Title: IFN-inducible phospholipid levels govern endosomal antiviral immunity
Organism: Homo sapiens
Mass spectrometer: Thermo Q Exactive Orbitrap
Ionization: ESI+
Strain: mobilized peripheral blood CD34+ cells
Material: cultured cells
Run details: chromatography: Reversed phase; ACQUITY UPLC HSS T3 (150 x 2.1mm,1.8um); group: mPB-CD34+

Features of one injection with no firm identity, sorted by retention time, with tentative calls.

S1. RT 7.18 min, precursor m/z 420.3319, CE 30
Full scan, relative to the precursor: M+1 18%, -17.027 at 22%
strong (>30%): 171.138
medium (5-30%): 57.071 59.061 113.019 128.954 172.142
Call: The ion is C22H46NO6+. This scan alone may not settle the call.

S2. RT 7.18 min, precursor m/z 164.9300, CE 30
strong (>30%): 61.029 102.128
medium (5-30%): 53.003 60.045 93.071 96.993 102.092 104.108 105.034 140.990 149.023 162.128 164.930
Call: Not annotated. The spectrum may be mixed.

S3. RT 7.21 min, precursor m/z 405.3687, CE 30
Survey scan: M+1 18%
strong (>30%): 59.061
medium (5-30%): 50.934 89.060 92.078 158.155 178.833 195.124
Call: Small ions: 158.155 C9H20NO+, 89.060 C4H9O2+.
